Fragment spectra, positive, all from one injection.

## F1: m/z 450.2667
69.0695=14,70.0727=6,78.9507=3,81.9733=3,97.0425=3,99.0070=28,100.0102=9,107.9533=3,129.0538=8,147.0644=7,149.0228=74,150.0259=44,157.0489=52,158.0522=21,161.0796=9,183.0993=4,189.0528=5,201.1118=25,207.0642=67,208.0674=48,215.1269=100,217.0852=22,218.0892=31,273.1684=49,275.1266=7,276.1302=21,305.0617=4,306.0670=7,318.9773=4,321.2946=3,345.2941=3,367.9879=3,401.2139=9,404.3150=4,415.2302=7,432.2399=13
Likely formula C21H36O9 ([M+NH4]+, ion C21H40NO9+). A better scan would help confirm this. RT = 14.5 min.
Peak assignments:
69.0695 C5H9+
99.0070 C4H3O3+
129.0538 C6H9O3+
147.0644 C6H11O4+
149.0228 C8H5O3+
157.0489 C7H9O4+
161.0796 C7H13O4+
201.1118 C10H17O4+
207.0642 C11H11O4+
215.1269 C11H19O4+
217.0852 C13H13O3+
273.1684 C14H25O5+
415.2302 C21H35O8+ (loss of H2O + NH3)

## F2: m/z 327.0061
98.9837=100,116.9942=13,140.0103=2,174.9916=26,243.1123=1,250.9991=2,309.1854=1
Ion formula probably C9H19Cl3O4P+. Likely class: Organic phosphoric acids and derivatives. RT = 14.8 min.
Possible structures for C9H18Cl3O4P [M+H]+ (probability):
Tris(1-chloro-2-propyl)phosphate, CC(CCl)OP(=O)(OC(C)CCl)OC(C)CCl: 0.30
Tris(2-chloropropyl) phosphate, CC(Cl)COP(=O)(OCC(C)Cl)OCC(C)Cl: 0.04
not listed: 0.66

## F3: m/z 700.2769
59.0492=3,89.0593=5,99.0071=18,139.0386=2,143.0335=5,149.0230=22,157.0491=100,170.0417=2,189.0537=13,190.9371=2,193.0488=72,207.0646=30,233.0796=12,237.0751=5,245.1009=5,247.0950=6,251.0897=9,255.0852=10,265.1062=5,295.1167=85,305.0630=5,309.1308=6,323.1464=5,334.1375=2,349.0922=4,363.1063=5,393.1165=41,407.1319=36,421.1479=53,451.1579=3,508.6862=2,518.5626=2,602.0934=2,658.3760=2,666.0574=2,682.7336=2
Ion formula probably C32H46NO16+. RT = 15.0 min.
Peak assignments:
89.0593 C4H9O2+
99.0071 C4H3O3+
143.0335 C6H7O4+
149.0230 C8H5O3+
157.0491 C7H9O4+
189.0537 C11H9O3+
193.0488 C10H9O4+
207.0646 C11H11O4+
233.0796 C13H13O4+
237.0751 C12H13O5+
245.1009 C11H17O6+
247.0950 C14H15O4+
251.0897 C13H15O5+
255.0852 C12H15O6+
265.1062 C14H17O5+
295.1167 C15H19O6+
363.1063 C18H19O8+
393.1165 C19H21O9+
407.1319 C20H23O9+
421.1479 C21H25O9+

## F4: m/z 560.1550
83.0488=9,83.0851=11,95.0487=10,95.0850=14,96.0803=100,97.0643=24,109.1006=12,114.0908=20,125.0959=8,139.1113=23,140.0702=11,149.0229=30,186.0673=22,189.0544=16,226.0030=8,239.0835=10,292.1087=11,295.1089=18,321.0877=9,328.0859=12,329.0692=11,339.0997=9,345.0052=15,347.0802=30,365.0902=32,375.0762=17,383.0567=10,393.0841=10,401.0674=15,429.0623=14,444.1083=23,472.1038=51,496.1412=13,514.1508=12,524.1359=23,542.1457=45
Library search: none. Formula candidates: C21H31NNaO15+ 0.63; C16H35NO18P+ 0.21. Top candidate: [M+Na]+ of C21H31NO15. Assuming C21H31NNaO15+: peaks explained: 542.1457 C21H29NNaO14+, 514.1508 C20H29NNaO13+, 496.1412 C20H27NNaO12+, 472.1038 C17H23NNaO13+, 444.1083 C16H23NNaO12+, 429.0623 C15H18NaO13+, 401.0674 C14H18NaO12+, 383.0567 C14H16NaO11+, 375.0762 C11H19O14+, 365.0902 C10H21O14+, 347.0802 C10H19O13+, 345.0052 C10H10NaO12+, 328.0859 C10H18NO11+, 189.0544 C11H9O3+, 149.0229 C8H5O3+, 140.0702 C7H10NO2+, 139.1113 C9H15O+, 125.0959 C8H13O+, 114.0908 C6H12NO+, 109.1006 C8H13+, 97.0643 C6H9O+, 96.0803 C6H10N+, 95.0850 C7H11+, 95.0487 C6H7O+, 83.0851 C6H11+, 83.0488 C5H7O+. Neutral losses: H2O to 542.1457, 2 H2O to 524.1359, CH2O2 to 514.1508, CH2O2 + H2O to 496.1412. RT = 15.3 min

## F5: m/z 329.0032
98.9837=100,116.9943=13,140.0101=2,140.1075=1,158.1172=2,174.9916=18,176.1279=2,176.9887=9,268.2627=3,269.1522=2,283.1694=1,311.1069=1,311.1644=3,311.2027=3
Ion formula probably C9H19Cl3O4P+. The selected precursor is its M+2 isotope peak. RT = 14.8 min

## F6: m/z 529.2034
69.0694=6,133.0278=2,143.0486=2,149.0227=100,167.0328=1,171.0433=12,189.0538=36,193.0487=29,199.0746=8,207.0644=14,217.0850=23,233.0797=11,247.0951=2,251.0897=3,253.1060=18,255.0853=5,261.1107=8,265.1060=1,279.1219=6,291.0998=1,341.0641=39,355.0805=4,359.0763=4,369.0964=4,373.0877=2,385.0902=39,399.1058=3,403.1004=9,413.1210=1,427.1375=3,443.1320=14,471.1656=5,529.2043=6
Ion formula probably C28H33O10+. RT = 14.8 min.
Peak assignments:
69.0694 C5H9+
149.0227 C8H5O3+
171.0433 C11H7O2+
189.0538 C11H9O3+
193.0487 C10H9O4+
199.0746 C13H11O2+
207.0644 C11H11O4+
217.0850 C13H13O3+
233.0797 C13H13O4+
253.1060 C13H17O5+
255.0853 C12H15O6+
261.1107 C15H17O4+
279.1219 C15H19O5+
341.0641 C18H13O7+
369.0964 C20H17O7+
385.0902 C20H17O8+
403.1004 C20H19O9+
443.1320 C23H23O9+ (loss of C5H10O)
529.2043 C28H33O10+ (precursor)

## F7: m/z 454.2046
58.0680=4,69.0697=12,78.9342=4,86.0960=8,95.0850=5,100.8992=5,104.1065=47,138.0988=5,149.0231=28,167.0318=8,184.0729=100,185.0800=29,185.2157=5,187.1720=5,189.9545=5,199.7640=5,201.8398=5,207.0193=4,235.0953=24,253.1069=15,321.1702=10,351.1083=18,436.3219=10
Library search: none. No formula scored well. By mass alone: 104.1065 C5H14NO+, 95.0850 C7H11+, 86.0960 C5H12N+, 69.0697 C5H9+. RT = 15.1 min

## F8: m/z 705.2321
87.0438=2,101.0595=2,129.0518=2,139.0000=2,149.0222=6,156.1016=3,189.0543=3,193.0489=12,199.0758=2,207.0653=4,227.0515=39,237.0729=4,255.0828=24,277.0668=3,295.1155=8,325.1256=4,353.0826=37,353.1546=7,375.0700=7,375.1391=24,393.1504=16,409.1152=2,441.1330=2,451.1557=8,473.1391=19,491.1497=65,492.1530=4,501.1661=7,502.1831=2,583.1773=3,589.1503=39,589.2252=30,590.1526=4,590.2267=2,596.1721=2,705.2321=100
Likely formula C32H42O16 ([M+Na]+, ion C32H42NaO16+). RT = 14.9 min.
Peak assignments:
149.0222 C8H5O3+
189.0543 C11H9O3+
193.0489 C10H9O4+
207.0653 C11H11O4+
227.0515 C8H12NaO6+
237.0729 C10H14NaO5+
255.0828 C10H16NaO6+
277.0668 C12H14NaO6+
295.1155 C15H19O6+
353.0826 C14H18NaO9+
375.0700 C18H15O9+
375.1391 C18H24NaO7+
393.1504 C18H26NaO8+
451.1557 C20H28NaO10+
473.1391 C22H26NaO10+
491.1497 C22H28NaO11+
589.1503 C26H30NaO14+
589.2252 C30H37O12+
705.2321 C32H42NaO16+ (precursor)

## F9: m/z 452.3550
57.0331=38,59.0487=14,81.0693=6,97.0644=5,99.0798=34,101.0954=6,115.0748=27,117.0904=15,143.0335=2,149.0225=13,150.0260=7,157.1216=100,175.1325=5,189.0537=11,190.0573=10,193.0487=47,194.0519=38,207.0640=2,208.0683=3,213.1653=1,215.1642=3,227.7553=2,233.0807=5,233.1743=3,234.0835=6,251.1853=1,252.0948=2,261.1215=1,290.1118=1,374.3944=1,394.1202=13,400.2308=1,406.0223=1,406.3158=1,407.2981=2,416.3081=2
Likely formula C23H46O7 ([M+NH4]+, ion C23H50NO7+). Likely class: Organooxygen compounds. RT = 14.9 min.
Peak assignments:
57.0331 C3H5O+
59.0487 C3H7O+
81.0693 C6H9+
97.0644 C6H9O+
99.0798 C6H11O+
101.0954 C6H13O+
115.0748 C6H11O2+
117.0904 C6H13O2+
157.1216 C9H17O2+
175.1325 C9H19O3+

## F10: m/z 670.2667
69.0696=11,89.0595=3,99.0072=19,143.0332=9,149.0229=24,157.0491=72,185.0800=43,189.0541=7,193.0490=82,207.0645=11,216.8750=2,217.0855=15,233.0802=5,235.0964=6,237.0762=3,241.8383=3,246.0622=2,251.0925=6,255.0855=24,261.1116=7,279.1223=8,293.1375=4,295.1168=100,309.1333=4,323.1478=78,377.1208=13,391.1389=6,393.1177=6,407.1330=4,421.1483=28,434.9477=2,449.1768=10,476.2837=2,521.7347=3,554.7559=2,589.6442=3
Likely formula C31H40O15 ([M+NH4]+, ion C31H44NO15+). RT = 15.3 min.
Peak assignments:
69.0696 C5H9+
99.0072 C4H3O3+
143.0332 C6H7O4+
149.0229 C8H5O3+
157.0491 C7H9O4+
185.0800 C9H13O4+
189.0541 C11H9O3+
193.0490 C10H9O4+
207.0645 C11H11O4+
217.0855 C13H13O3+
233.0802 C13H13O4+
235.0964 C13H15O4+
255.0855 C12H15O6+
261.1116 C15H17O4+
279.1223 C15H19O5+
295.1168 C15H19O6+
323.1478 C17H23O6+
377.1208 C19H21O8+
393.1177 C19H21O9+
407.1330 C20H23O9+
421.1483 C21H25O9+

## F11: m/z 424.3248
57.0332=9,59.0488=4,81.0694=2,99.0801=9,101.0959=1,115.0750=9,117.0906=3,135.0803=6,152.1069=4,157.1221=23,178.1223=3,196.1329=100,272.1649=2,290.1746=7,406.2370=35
Ion formula probably C21H46NO7+. Likely class: Organooxygen compounds. A better scan would help confirm this. RT = 15.3 min.
Peak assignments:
57.0332 C3H5O+
99.0801 C6H11O+
115.0750 C6H11O2+
135.0803 C9H11O+
157.1221 C9H17O2+
196.1329 C11H18NO2+

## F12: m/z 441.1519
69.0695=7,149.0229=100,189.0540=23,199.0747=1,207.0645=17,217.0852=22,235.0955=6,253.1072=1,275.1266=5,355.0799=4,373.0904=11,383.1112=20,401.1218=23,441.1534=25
[M+H]+ of C24H24O8; a weak lead is pharacine, O=C1OCCCCOC(=O)c2ccc(cc2)C(=O)OCCCCOC(=O)c2ccc1cc2 or something close to it. Likely class: Benzene and substituted derivatives. RT = 15.0 min.
Peak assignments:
69.0695 C5H9+
149.0229 C8H5O3+
189.0540 C11H9O3+
207.0645 C11H11O4+
217.0852 C13H13O3+
235.0955 C13H15O4+
275.1266 C16H19O4+
355.0799 C19H15O7+ (loss of C5H10O)
373.0904 C19H17O8+ (loss of C5H8)
383.1112 C21H19O7+ (loss of C3H6O)
401.1218 C21H21O8+ (loss of C3H4)
441.1534 C24H25O8+ (precursor)

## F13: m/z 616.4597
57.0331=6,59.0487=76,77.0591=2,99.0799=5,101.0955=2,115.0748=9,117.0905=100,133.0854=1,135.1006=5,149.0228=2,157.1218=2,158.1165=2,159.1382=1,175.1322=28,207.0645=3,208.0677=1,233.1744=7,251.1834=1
[M+NH4]+ of C30H62O11, probably PPG (10), CC(O)COC(C)COC(C)COC(C)COC(C)COC(C)COC(C)COC(C)COC(C)COC(C)CO. Likely class: Organooxygen compounds. RT = 15.0 min.
Possible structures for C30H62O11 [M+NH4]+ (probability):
PPG (10), CC(O)COC(C)COC(C)COC(C)COC(C)COC(C)COC(C)COC(C)COC(C)COC(C)CO: 0.81
CC(O)COC(C)COC(C)COC(C)COC(C)COCC(C)OCC(C)OCC(C)OCC(C)OCC(C)O: 0.06
not listed: 0.13
Peak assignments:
57.0331 C3H5O+
59.0487 C3H7O+
99.0799 C6H11O+
115.0748 C6H11O2+
117.0905 C6H13O2+
135.1006 C6H15O3+
175.1322 C9H19O3+
233.1744 C12H25O4+

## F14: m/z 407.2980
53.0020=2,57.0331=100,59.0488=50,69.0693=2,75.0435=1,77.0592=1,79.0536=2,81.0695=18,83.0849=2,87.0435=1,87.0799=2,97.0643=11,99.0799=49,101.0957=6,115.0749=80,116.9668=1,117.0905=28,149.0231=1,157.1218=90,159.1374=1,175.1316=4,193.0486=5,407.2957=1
Tentatively C=CCOCC(C)OCC(C)OCC(C)OCC(C)OCC(C)OCC(C)O (C21H42O7, [M+H]+). Likely class: Organooxygen compounds. RT = 14.7 min.
Possible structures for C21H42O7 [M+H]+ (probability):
C=CCOCC(C)OCC(C)OCC(C)OCC(C)OCC(C)OCC(C)O: 0.55
not listed: 0.45
Peak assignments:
57.0331 C3H5O+
59.0488 C3H7O+
81.0695 C6H9+
97.0643 C6H9O+
99.0799 C6H11O+
101.0957 C6H13O+
115.0749 C6H11O2+
117.0905 C6H13O2+
157.1218 C9H17O2+
407.2957 C21H43O7+ (precursor)

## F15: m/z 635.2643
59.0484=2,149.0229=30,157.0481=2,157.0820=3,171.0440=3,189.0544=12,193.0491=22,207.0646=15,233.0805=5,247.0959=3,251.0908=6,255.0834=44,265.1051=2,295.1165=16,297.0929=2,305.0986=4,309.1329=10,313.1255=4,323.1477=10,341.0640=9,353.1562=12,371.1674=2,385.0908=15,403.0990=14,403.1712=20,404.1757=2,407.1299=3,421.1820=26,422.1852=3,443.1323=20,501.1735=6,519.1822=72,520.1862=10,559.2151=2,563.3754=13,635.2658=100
Ion formula probably C32H43O13+. Another ion of the same compound would help confirm this. RT = 15.0 min

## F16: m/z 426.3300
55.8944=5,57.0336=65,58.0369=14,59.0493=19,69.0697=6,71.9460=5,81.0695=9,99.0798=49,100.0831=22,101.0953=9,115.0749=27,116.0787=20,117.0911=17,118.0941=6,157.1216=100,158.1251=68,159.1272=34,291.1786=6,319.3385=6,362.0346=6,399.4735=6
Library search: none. No formula scored well. By mass alone: 157.1216 C9H17O2+, 115.0749 C6H11O2+, 101.0953 C6H13O+, 99.0798 C6H11O+, 81.0695 C6H9+, 69.0697 C5H9+, 59.0493 C3H7O+, 57.0336 C3H5O+. RT = 14.8 min

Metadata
Source given for the study: environmental samples
Mass spectrometer: LTQ Orbitrap Elite
Run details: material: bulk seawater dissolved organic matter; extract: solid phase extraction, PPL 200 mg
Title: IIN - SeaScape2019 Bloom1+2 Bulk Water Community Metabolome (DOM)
Tags: Exometabolome, DOM, non-targeted Metabolomics, Ocean Community Metabolome
